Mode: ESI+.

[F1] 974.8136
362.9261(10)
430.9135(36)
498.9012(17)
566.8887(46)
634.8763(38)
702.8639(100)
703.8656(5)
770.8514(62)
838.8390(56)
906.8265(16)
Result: Likely salt cluster ion: C14H14O28Na15+. Collision energy 35.

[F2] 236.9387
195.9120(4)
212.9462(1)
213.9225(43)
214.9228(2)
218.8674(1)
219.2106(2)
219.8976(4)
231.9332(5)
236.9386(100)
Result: Reads as inorganic or metal-containing ion. Collision energy 35.

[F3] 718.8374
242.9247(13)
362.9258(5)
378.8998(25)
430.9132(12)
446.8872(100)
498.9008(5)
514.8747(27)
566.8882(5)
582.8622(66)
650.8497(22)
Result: Likely salt cluster ion: C10H6O16F6Na8K+. Collision energy 35.

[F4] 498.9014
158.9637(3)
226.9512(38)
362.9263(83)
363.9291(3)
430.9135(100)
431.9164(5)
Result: Reads as inorganic or metal-containing ion. Collision energy 35.

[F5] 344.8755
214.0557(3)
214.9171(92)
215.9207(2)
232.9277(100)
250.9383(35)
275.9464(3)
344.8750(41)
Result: Reads as inorganic or metal-containing ion. Collision energy 35.

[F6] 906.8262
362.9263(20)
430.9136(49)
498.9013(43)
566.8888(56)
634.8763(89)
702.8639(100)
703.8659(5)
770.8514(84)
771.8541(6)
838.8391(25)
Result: Likely salt cluster ion: C13H13O26Na14+. Collision energy 35.

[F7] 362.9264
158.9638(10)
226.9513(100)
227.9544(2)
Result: Reads as inorganic or metal-containing ion. Collision energy 35.

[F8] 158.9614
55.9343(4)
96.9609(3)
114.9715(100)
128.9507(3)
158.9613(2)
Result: Reads as inorganic or metal-containing ion. Collision energy 35.

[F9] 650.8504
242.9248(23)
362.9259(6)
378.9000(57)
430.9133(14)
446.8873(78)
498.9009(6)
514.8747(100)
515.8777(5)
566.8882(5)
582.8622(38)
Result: Reads as inorganic or metal-containing ion. Collision energy 35.

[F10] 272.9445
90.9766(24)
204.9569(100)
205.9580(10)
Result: Reads as inorganic or metal-containing ion. Collision energy 35.

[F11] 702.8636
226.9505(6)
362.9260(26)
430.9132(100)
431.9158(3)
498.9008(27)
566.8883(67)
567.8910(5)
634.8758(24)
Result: Likely salt cluster ion: C10H10O20Na11+. Collision energy 35.

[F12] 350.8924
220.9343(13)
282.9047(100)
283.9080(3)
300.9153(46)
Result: Reads as inorganic or metal-containing ion. Collision energy 35.

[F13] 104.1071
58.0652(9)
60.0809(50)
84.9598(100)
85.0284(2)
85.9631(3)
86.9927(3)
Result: Ion formula C5H14NO+; adduct and structure open. Some main peaks are unassigned, so the spectrum may be mixed. Collision energy 35.

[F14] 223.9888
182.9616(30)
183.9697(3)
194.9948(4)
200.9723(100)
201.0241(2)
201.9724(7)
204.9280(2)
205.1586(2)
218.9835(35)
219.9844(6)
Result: Reads as inorganic or metal-containing ion. Collision energy 35.

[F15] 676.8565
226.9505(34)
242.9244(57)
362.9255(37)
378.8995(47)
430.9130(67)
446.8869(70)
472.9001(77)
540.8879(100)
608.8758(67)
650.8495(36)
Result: Reads as inorganic or metal-containing ion. Collision energy 35.

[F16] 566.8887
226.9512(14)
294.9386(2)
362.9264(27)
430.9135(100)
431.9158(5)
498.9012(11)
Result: Reads as inorganic or metal-containing ion. Collision energy 35.

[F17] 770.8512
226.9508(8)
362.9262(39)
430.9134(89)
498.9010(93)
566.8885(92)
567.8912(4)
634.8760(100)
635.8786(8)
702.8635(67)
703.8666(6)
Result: Likely salt cluster ion: C11H7O18F6Na10+. Collision energy 35.

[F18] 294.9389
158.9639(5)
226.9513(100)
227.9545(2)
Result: Likely salt cluster ion: C4O4F6Na3+. Collision energy 35.

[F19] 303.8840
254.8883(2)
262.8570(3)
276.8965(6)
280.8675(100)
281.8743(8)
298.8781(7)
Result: Reads as inorganic or metal-containing ion. Collision energy 35.

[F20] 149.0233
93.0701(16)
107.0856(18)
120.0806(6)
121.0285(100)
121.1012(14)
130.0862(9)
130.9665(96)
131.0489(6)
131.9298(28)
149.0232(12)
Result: Best ion formula, uncertain: C8H5O3+. Some main peaks are unassigned, so the spectrum may be mixed. Collision energy 35.

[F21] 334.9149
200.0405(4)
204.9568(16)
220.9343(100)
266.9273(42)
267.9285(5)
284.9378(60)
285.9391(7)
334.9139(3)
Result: Reads as inorganic or metal-containing ion. Collision energy 35.

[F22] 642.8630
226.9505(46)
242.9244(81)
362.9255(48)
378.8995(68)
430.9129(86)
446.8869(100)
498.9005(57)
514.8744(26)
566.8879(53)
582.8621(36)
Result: Reads as inorganic or metal-containing ion. Collision energy 35.

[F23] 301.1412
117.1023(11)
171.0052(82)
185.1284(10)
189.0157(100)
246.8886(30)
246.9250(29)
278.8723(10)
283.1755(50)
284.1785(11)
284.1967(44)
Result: Likely formula C16H22O4 ([M+Na]+, ion C16H22NaO4+). Collision energy 35.

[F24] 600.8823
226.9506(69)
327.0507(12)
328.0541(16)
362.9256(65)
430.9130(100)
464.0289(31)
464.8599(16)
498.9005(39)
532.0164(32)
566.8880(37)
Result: Reads as inorganic or metal-containing ion. Collision energy 35.

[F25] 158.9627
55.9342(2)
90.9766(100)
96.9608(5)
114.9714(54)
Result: Reads as inorganic or metal-containing ion. Collision energy 35.

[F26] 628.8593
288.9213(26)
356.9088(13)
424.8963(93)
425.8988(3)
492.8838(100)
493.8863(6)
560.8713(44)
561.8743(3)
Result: Reads as inorganic or metal-containing ion. Collision energy 35.

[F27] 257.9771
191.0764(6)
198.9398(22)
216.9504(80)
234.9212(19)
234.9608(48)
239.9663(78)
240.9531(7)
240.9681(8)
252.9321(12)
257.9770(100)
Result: Reads as inorganic or metal-containing ion. Collision energy 35.

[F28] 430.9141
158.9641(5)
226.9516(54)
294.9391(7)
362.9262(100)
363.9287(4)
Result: Reads as inorganic or metal-containing ion. Collision energy 35.

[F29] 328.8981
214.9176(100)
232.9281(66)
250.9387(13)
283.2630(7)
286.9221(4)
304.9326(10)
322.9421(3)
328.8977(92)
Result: Reads as inorganic or metal-containing ion. Collision energy 35.

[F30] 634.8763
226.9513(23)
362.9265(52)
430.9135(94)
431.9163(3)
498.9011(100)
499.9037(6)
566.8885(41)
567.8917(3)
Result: Reads as inorganic or metal-containing ion. Collision energy 35.

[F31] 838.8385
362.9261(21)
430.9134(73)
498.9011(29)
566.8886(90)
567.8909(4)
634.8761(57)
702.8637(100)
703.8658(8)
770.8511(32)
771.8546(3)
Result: Likely salt cluster ion: C12H8O20F6Na11+. Collision energy 35.

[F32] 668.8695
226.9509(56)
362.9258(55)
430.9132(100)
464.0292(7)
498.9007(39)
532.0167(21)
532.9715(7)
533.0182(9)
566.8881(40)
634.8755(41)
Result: Reads as inorganic or metal-containing ion. Collision energy 35.

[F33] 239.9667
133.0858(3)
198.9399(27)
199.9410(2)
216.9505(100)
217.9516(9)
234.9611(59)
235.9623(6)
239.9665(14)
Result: Reads as inorganic or metal-containing ion. Collision energy 35.

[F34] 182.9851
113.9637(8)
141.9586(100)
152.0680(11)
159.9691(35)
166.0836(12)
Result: Reads as inorganic or metal-containing ion. Collision energy 35.
